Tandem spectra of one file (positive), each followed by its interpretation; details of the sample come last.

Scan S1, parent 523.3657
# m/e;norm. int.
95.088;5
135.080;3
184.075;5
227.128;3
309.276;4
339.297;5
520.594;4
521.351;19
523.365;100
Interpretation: Best ion formula, uncertain: C28H52NaO7+. A better scan would help confirm this. tR 8.6 min.

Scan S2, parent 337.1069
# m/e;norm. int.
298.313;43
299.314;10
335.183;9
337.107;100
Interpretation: Best ion formula, uncertain: C18H18NaO5+. A better scan would help confirm this. tR 9.1 min.

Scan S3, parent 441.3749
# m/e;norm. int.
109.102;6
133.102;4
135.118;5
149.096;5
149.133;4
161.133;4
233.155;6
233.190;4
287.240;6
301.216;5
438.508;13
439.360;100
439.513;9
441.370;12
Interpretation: Peaks explained: 301.216 C20H29O2+, 287.240 C20H31O+, 233.155 C15H21O2+, 109.102 C8H13+. Ion C30H49O2+, likely [M+H]+ of C30H48O2; structure open. tR 9.1 min.

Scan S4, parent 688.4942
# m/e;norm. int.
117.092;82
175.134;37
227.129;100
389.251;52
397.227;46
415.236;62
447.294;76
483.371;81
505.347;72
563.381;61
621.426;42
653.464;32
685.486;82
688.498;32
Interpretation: Precursor loses H2O + NH3 to 653.464. Best ion formula, uncertain: C37H70NO10+. Another ion of the same compound would help confirm this. tR 9.1 min.

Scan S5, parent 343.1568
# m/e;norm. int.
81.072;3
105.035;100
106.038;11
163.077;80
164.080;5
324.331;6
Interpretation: Fragment formulas: 163.077 C10H11O2+, 105.035 C7H5O+. Tentatively Di(propylene glycol) dibenzoate, CC(COCC(C)OC(=O)c1ccccc1)OC(=O)c1ccccc1 (C20H22O5, [M+H]+). Likely class: Benzene and substituted derivatives. tR 8.6 min.
Structure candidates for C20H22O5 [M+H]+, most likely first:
- Di(propylene glycol) dibenzoate, CC(COCC(C)OC(=O)c1ccccc1)OC(=O)c1ccccc1 (60%)
- 2-(2-benzoyloxypropoxy)propyl benzoate, CC(COC(=O)c1ccccc1)OCC(C)OC(=O)c1ccccc1 (11%)
- 3-(3-benzoyloxypropoxy)propyl benzoate, O=C(OCCCOCCCOC(=O)c1ccccc1)c1ccccc1 (10%)
- 2-(1-benzoyloxypropan-2-yloxy)propyl benzoate, CC(COC(=O)c1ccccc1)OC(C)COC(=O)c1ccccc1 (9%)
- none of these (10%)

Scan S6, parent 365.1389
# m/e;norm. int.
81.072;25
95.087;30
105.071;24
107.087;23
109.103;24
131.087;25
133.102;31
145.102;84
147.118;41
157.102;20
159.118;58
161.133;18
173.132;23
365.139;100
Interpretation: Fragments: 159.118 C12H15+, 147.118 C11H15+, 145.102 C11H13+, 133.102 C10H13+, 131.087 C10H11+, 95.087 C7H11+. Best ion formula, uncertain: C22H21O5+. tR 8.8 min.

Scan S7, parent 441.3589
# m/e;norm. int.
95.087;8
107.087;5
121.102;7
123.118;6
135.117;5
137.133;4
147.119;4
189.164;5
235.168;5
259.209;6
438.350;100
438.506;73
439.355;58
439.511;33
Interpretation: Low-mass fragments fit 123.118 C9H15+, 121.102 C9H13+, 95.087 C7H11+. No confident formula. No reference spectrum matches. tR 8.9 min.

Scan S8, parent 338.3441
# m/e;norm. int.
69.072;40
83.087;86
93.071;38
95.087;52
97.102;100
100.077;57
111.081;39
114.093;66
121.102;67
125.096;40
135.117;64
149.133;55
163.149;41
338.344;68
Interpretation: Fragments: 121.102 C9H13+, 97.102 C7H13+, 83.087 C6H11+. A weak lead: FA 22:1 amide, C22H43NO, [M+H]+. tR 9.2 min.

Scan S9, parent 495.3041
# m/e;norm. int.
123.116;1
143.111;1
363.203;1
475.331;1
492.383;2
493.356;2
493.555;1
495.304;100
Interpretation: Composition C29H45NaO3P+; not identified further. Another ion of the same compound would help confirm this. tR 9.3 min.

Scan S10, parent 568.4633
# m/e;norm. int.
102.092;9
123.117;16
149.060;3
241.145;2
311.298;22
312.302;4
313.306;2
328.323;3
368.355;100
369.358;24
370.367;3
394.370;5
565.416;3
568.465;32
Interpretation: Fragments: 368.355 C23H46NO2+, 311.298 C20H39O2+. Ion C33H62NO6+, likely [M+H]+ of C33H61NO6; structure open. tR 8.7 min.
Structure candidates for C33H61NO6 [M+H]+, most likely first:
- CCCCCCCCCCCCCCCCCC(=O)OCCN1C(C)(C)CC(OC(=O)CCC(=O)O)CC1(C)C (in silico) (22%)
- none of these (78%)

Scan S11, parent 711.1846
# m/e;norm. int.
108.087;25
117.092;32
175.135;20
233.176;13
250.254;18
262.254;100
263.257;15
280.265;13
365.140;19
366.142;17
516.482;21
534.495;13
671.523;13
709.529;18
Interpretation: No confident formula. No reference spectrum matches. tR 9.4 min.

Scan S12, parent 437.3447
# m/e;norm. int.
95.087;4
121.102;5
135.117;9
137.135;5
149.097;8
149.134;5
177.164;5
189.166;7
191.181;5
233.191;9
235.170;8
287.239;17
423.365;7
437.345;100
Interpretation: Composition C30H45O2+; not identified further. Likely class: Prenol lipids. A better scan would help confirm this. tR 8.9 min.
Structure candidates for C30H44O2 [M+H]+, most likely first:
- CC1CCC2(C)CCC3(C)C(=CC(=O)C4C5(C)C=CC(=O)C(C)(C)C5CCC43C)C2C1C (in silico) (5%)
- CC1(C)CCC2(C)CCC3(C)C(=CC(=O)C4C5(C)C=CC(=O)C(C)(C)C5CCC43C)C2C1 (in silico) (5%)
- none of these (90%)

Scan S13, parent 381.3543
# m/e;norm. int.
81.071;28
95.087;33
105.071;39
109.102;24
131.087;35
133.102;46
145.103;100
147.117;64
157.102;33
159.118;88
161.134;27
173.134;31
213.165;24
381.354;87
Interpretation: Fragments: 159.118 C12H15+, 145.103 C11H13+. Ion C28H45+, likely [M+H-2H2O]+ of C28H48O2; structure open. tR 9.0 min.

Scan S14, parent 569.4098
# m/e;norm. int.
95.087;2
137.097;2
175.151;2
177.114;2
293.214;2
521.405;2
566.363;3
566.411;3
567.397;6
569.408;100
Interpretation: Best ion formula, uncertain: C30H58NaO8+. Another ion of the same compound would help confirm this. tR 8.6 min.

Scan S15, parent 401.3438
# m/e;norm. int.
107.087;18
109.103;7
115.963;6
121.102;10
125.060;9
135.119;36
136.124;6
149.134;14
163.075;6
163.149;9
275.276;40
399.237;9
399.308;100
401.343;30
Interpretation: Low-mass fragments fit 149.134 C11H17+, 121.102 C9H13+, 109.103 C8H13+, 107.087 C8H11+. No confident formula. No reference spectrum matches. tR 9.4 min.

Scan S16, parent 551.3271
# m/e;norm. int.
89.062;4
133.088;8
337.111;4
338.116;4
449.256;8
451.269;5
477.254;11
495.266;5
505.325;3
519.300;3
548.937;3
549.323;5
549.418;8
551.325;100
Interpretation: Precursor loses CH4O to 519.300, CH2O2 to 505.325, C4H8 to 495.266. Ion C33H44FN2O4+, likely [M+H]+ of C33H43FN2O4; structure open. A better scan would help confirm this. tR 8.5 min.
Structure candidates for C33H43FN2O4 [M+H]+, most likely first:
- Cc1nc2c(cc(C3CCC(C)(C)CC3)n2C)c(-c2cc(F)c3c(c2C)CCCO3)c1C(OC(C)(C)C)C(=O)O (27%)
- none of these (73%)

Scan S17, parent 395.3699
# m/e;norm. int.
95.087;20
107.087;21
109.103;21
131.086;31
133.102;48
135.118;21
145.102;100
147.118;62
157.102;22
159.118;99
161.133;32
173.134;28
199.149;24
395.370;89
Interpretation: Main product ions: 159.118 C12H15+, 145.102 C11H13+. Best ion formula, uncertain: C29H47+. tR 9.2 min.
Structure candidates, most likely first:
- Ikshusterol, CCC(CCC(C)C1CCC2C3C(O)C=C4CC(O)CCC4(C)C3CCC12C)C(C)C as [M+H-2H2O]+ (19%)
- Stigmast-4-ene-3,6-diol, CCC(CCC(C)C1CCC2C3CC(O)C4=CC(O)CCC4(C)C3CCC12C)C(C)C as [M+H-2H2O]+ (4%)
- CCC(CCC(C)C1CCC2C3C=CC4=CC=CCC4(C)C3CCC12C)C(C)C as [M+H]+ (4%)
- none of these (73%)

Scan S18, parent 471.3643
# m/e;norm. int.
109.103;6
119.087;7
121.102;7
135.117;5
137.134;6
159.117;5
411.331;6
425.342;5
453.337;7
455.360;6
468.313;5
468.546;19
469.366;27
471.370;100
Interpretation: Low-mass fragments fit 137.134 C10H17+, 121.102 C9H13+, 109.103 C8H13+. No confident formula. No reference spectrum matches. tR 8.5 min.

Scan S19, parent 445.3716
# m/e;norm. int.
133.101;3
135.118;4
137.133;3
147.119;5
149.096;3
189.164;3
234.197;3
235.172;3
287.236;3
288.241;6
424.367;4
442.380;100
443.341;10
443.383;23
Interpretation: Best ion formula, uncertain: C29H49O3+. A better scan would help confirm this. Some main peaks are unassigned, so the spectrum may be mixed. tR 8.9 min.

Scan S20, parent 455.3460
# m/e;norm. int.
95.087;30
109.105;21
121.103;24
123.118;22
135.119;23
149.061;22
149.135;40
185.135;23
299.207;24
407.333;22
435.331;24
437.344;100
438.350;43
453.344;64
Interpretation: Low-mass fragments fit 123.118 C9H15+, 121.103 C9H13+, 95.087 C7H11+. No confident formula. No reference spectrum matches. tR 8.5 min.

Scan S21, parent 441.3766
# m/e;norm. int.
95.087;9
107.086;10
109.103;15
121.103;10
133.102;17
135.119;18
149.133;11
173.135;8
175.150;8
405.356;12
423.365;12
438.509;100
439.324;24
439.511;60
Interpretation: Precursor loses H2O to 423.365, 2 H2O to 405.356. Composition C30H49O2+; not identified further. A better scan would help confirm this. Some main peaks are unassigned, so the spectrum may be mixed. tR 8.4 min.

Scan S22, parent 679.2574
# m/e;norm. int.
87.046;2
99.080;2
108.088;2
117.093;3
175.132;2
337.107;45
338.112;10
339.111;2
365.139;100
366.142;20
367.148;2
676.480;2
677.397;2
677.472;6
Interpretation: Ranked ion formulas (unconfirmed): C33H43O15+, score 0.36; C31H44NaO15+, score 0.14. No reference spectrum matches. tR 9.0 min.

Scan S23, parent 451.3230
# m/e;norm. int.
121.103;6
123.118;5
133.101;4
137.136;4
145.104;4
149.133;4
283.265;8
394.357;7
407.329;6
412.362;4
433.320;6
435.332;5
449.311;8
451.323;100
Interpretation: Best ion formula, uncertain: C30H43O3+. A better scan would help confirm this. tR 8.4 min.

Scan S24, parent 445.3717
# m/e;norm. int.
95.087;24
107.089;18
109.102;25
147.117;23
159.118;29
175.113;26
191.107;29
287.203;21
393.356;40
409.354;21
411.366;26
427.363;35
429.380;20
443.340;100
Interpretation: Precursor loses H2O to 427.363, 2 H2O to 409.354. Best ion formula, uncertain: C29H49O3+. A better scan would help confirm this. tR 8.4 min.

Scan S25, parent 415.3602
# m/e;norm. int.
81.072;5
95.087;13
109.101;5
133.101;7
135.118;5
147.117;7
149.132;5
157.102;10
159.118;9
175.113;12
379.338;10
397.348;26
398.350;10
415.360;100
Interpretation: Precursor loses H2O to 397.348, 2 H2O to 379.338. Ion C28H47O2+, likely [M+H]+ of C28H46O2; structure open. A better scan would help confirm this. tR 9.2 min.
Structure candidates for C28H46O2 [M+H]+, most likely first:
- CC(C)C(C)CCC(C)C1CCC2C3C(C=O)=C4CC(O)CCC4(C)C3CCC12C (16%)
- CCC(CCCC1CCC2C3C(=O)C=C4CC(O)CCC4(C)C3CCC12C)C(C)C (9%)
- CC(CCCC(C)(C)C)C1CCC2C3C(=O)C=C4CC(O)CCC4(C)C3CCC12C (7%)
- 7-Ketocampesterol, CC(C)C(C)CCC(C)C1CCC2C3C(=O)C=C4CC(O)CCC4(C)C3CCC12C (6%)
- C=C1C(O)CC(=CC=C2CCCC3(C)C2CCC3C(C)CCCC(C)(C)C)CC1O (4%)
- none of these (58%)

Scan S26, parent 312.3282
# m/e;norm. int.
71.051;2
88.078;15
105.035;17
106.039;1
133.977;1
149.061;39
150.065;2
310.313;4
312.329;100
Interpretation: Composition C20H42NO+; not identified further. A better scan would help confirm this. tR 8.9 min.

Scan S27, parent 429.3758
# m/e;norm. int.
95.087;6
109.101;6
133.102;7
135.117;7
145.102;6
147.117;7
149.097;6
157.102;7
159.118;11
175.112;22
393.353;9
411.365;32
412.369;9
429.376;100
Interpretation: Precursor loses H2O to 411.365, 2 H2O to 393.353. [M+H]+ of C29H48O2; a weak lead is CCC(CCC(C)C1CCC2C3C(=O)C=C4CC(O)CCC4(C)C3CCC12C)C(C)C or something close to it. Likely class: Steroids and steroid derivatives. tR 9.4 min.
Structure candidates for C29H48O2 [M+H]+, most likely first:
- CCC(CCC(C)C1CCC2C3C(=O)C=C4CC(O)CCC4(C)C3CCC12C)C(C)C (24%)
- 6alpha-hydroxystigmast-4-en-3-one, CCC(CCC(C)C1CCC2C3CC(O)C4=CC(=O)CCC4(C)C3CCC12C)C(C)C (10%)
- CCC(CCC(C)C1CCC2C3C(C=O)=C4CC(O)CCC4(C)C3CCC12C)C(C)C (5%)
- none of these (61%)

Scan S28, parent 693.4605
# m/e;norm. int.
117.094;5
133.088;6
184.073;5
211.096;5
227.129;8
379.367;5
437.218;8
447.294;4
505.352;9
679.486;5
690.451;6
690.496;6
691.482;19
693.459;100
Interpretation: Best ion formula, uncertain: C37H66NaO10+. A better scan would help confirm this. tR 9.1 min.

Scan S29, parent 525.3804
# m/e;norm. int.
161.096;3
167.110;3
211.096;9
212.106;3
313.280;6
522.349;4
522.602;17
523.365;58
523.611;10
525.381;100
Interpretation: Composition C28H54NaO7+; not identified further. A better scan would help confirm this. tR 8.6 min.

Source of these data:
Sample origin: Homo sapiens
MS platform: maXis
Preparation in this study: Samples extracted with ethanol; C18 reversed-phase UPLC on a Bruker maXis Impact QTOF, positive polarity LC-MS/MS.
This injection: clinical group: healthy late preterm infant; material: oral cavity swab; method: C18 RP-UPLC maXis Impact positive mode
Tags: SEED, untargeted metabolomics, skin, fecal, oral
